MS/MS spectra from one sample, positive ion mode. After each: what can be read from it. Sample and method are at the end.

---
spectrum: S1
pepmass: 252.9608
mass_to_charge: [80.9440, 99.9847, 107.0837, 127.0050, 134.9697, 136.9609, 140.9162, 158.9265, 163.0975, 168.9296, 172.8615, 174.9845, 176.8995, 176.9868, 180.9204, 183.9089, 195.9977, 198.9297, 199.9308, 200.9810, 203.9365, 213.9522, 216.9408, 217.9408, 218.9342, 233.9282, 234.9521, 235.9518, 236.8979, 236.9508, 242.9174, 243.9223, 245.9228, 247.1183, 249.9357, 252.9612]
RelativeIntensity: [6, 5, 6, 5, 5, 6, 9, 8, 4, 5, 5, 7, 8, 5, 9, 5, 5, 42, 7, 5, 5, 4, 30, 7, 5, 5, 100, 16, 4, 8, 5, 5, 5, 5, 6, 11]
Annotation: Precursor loses 2 H2O to 216.9408, 3 H2O to 198.9297. Formula: undetermined. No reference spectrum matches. It comes off at 2.4 min.

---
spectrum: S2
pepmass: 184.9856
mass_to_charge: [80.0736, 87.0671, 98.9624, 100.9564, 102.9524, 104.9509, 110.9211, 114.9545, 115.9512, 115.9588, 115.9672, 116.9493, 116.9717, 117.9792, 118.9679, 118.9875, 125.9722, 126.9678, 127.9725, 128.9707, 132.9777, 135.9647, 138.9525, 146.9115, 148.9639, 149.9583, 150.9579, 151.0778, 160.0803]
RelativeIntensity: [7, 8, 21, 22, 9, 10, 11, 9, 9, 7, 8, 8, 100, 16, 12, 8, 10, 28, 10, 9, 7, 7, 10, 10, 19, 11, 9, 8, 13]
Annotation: Likely inorganic or metal-containing ion. A better scan would help confirm this. (p = 0.78). It comes off at 12.5 min.

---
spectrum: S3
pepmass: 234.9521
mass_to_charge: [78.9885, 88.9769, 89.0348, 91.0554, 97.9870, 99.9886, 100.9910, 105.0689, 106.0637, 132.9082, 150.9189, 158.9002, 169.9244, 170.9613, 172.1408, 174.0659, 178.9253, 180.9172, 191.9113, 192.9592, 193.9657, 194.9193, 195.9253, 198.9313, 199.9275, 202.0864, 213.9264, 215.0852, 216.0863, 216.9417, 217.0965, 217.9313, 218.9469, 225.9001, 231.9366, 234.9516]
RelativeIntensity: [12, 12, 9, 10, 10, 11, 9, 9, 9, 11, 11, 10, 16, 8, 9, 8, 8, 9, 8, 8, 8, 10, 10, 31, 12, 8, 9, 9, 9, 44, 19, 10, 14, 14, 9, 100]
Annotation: Precursor loses H2O to 216.9417, 2 H2O to 198.9313. Formula: undetermined. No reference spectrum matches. It comes off at 1.1 min.

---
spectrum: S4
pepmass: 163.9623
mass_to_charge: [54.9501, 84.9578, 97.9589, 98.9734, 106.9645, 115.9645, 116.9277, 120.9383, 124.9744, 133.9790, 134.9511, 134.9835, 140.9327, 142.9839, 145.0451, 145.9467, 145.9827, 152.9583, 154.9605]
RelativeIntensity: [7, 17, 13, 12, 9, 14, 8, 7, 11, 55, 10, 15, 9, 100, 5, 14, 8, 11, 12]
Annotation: Likely inorganic or metal-containing ion. (p = 0.80). It comes off at 1.2 min.

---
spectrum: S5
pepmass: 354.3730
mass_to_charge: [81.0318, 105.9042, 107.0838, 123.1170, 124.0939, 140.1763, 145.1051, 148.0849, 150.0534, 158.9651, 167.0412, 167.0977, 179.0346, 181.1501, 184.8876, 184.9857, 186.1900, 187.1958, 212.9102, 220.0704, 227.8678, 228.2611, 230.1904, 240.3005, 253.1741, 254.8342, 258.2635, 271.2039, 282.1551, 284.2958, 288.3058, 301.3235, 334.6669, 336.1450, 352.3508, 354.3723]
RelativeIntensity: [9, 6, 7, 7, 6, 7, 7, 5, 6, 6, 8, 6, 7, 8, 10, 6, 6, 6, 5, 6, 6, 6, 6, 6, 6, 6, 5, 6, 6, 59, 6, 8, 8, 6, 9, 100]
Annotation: Best ion formula, uncertain: C23H48NO+. It comes off at 9.5 min.

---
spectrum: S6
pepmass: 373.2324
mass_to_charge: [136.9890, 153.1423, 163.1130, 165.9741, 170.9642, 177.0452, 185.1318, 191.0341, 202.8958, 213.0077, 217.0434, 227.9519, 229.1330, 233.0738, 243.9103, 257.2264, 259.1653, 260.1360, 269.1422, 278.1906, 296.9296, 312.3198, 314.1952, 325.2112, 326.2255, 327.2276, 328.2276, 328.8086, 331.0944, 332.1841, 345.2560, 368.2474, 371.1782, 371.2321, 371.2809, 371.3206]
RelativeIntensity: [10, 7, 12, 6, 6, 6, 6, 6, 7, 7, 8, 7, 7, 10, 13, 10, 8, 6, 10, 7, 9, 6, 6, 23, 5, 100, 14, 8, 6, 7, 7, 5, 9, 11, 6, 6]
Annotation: Precursor loses CH2O2 to 327.2276. Formula candidates: C18H33N2O6+ (34% of fragment height). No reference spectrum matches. It comes off at 13.7 min.

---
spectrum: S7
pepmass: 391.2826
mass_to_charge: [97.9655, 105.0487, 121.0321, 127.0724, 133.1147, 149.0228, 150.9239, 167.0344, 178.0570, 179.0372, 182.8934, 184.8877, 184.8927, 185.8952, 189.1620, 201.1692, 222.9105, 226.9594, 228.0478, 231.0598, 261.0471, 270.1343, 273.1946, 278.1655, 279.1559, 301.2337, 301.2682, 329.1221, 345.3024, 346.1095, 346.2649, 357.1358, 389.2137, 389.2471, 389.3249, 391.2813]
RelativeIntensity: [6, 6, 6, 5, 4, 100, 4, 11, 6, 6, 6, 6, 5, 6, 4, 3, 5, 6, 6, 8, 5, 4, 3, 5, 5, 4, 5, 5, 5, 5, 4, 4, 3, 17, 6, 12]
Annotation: Likely formula C24H38O4 ([M+H]+, ion C24H39O4+). Class: Benzene and substituted derivatives. (p = 0.84). It comes off at 9.2 min.
Fragment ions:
149.0228: C8H5O3+
167.0344: C8H7O4+
189.1620: C14H21+
391.2813: precursor
Possible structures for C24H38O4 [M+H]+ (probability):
2-hexadecoxycarbonylbenzoic acid, CCCCCCCCCCCCCCCCOC(=O)c1ccccc1C(=O)O 0.05
Dioctyl Phthalate, CCCCCCCCOC(=O)c1ccccc1C(=O)OCCCCCCCC 0.05
2-O-octan-3-yl 1-O-octyl benzene-1,2-dicarboxylate, CCCCCCCCOC(=O)c1ccccc1C(=O)OC(CC)CCCCC 0.04
none of these 0.86

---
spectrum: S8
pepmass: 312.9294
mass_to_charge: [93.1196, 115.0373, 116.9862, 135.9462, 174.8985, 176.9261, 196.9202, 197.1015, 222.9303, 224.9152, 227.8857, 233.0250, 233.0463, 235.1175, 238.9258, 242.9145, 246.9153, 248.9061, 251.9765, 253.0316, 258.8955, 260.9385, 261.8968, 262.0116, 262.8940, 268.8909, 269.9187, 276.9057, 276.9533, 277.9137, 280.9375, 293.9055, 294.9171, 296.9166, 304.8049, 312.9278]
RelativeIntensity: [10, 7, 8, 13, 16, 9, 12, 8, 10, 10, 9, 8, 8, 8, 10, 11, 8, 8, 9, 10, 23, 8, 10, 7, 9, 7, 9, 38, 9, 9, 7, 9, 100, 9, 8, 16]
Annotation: Precursor loses H2O to 294.9171, 3 H2O to 258.8955. Formula: undetermined. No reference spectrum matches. It comes off at 1.5 min.

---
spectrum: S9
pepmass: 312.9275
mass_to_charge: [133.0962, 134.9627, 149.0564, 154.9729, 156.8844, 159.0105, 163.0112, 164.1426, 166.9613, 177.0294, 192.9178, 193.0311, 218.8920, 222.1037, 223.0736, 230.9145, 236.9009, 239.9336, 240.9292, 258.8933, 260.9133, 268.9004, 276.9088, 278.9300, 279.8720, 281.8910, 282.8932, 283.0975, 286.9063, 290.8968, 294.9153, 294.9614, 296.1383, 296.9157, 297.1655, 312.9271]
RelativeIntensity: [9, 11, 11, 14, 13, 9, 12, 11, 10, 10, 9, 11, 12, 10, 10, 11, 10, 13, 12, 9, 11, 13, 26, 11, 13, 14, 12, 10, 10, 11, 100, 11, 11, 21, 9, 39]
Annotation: Precursor loses H2O to 294.9153. Formula: undetermined. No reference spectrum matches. It comes off at 1.0 min.

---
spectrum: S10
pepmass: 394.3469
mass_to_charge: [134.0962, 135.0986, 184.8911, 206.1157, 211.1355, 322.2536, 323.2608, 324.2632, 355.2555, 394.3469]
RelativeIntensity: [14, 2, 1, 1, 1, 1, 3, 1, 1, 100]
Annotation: [M+H]+ of C28H43N, probably DODPA, CC(C)(C)CC(C)(C)c1ccc(Nc2ccc(C(C)(C)CC(C)(C)C)cc2)cc1. Class: Benzene and substituted derivatives. (p = 0.70). It comes off at 9.8 min.
Fragment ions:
134.0962: C9H12N+
322.2536: C23H32N+ from *C(C)(C)c1ccc(Nc2ccc(C(C)(C)CC(C)(C)C)cc2)cc1
394.3469: precursor
Possible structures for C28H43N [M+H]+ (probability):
DODPA, CC(C)(C)CC(C)(C)c1ccc(Nc2ccc(C(C)(C)CC(C)(C)C)cc2)cc1 0.70
CCCCCC(C)(C)c1ccc(Nc2ccc(C(C)(C)CCCCC)cc2)cc1 0.12
CCC(C)(C)C(C)(C)c1ccc(Nc2ccc(C(C)(C)C(C)(C)CC)cc2)cc1 0.04
none of these 0.14

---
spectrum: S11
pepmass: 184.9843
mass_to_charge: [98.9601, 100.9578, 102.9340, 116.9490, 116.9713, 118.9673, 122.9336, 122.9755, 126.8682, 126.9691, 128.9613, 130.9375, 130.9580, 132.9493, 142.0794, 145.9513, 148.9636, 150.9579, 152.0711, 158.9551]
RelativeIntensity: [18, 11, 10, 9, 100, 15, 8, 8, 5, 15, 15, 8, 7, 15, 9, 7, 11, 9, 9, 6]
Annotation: Likely inorganic or metal-containing ion. A better scan would help confirm this. (p = 0.72). It comes off at 13.6 min.

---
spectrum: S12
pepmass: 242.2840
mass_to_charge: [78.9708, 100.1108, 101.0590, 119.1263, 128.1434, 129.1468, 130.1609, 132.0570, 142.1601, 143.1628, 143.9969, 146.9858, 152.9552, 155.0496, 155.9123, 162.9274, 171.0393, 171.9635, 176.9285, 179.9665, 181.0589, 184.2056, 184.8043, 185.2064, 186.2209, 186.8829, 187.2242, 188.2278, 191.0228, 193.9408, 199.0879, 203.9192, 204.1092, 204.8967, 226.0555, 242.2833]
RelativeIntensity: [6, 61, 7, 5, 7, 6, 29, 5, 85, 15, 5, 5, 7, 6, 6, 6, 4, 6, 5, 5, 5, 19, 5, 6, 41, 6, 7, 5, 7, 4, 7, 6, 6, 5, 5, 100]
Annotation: The ion is C16H36N+. A better scan would help confirm this. (p = 0.97). It comes off at 4.8 min.
Fragment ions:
100.1108: C6H14N+ loss of C10H22
128.1434: C8H18N+ loss of C8H18
142.1601: C9H20N+ loss of C7H16
184.2056: C12H26N+ loss of C4H10
186.2209: C12H28N+ loss of C4H8
242.2833: precursor

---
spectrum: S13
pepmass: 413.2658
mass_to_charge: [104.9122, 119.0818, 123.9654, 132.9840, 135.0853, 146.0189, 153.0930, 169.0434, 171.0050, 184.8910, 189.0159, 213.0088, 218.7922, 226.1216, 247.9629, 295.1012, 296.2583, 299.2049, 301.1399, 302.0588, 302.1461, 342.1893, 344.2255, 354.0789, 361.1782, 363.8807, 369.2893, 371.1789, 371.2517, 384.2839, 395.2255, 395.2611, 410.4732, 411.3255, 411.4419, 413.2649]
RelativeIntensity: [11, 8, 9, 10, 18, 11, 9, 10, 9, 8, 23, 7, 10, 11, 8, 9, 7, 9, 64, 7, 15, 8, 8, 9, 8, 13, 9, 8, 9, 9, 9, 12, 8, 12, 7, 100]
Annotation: Best ion formula, uncertain: C24H38NaO4+. It comes off at 9.2 min.

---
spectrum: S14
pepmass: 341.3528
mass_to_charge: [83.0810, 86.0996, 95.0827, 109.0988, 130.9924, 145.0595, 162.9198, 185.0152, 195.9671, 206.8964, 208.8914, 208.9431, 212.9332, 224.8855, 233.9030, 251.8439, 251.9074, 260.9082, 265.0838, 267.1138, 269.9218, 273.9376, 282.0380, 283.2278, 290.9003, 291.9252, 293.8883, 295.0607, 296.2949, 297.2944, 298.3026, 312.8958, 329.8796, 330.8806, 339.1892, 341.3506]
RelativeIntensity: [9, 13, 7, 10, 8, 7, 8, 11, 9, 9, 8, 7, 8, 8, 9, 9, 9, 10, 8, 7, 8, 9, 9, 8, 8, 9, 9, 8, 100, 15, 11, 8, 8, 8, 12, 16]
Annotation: Likely formula C21H44N2O ([M+H]+, ion C21H45N2O+). A better scan would help confirm this. (p = 0.71). It comes off at 6.6 min.
Fragment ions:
296.2949: C19H38NO+ loss of C2H7N
341.3506: precursor

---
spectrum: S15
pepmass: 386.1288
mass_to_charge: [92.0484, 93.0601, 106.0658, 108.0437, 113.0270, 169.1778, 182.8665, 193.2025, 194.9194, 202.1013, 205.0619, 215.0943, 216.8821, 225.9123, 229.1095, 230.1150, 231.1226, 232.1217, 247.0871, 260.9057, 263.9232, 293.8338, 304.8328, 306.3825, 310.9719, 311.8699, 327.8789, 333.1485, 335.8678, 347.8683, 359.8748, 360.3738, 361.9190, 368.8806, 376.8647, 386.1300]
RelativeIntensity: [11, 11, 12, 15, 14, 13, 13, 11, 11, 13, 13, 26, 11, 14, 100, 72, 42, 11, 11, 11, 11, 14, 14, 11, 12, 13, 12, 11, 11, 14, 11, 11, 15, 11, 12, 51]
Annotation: Likely formula C18H19N5O3S ([M+H]+, ion C18H20N5O3S+). It comes off at 5.4 min.

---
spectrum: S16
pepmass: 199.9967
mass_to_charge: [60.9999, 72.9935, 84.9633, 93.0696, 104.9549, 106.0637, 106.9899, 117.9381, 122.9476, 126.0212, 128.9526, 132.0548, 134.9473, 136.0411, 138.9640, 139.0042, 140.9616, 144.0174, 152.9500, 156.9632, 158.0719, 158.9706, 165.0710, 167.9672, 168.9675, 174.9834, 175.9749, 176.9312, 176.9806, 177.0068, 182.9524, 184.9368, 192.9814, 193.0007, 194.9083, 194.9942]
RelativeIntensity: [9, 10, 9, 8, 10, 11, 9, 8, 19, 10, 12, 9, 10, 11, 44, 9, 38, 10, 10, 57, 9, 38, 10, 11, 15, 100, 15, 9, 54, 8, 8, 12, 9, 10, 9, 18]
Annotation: Likely inorganic or metal-containing ion. A better scan would help confirm this. (p = 0.78). It comes off at 2.6 min.

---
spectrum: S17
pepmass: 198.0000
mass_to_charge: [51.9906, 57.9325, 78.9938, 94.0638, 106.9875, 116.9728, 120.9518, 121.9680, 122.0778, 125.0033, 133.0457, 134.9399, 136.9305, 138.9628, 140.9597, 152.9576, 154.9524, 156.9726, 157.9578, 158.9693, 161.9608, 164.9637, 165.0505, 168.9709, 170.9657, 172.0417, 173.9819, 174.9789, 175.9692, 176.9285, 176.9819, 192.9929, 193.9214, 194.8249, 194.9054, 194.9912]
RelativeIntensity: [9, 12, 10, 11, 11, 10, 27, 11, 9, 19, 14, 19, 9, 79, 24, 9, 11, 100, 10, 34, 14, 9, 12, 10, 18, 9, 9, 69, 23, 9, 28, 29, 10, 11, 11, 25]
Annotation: Likely inorganic or metal-containing ion. A better scan would help confirm this. (p = 0.77). It comes off at 1.3 min.

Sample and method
Instrument: maXis
Method: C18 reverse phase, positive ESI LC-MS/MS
Run type: blank
MassIVE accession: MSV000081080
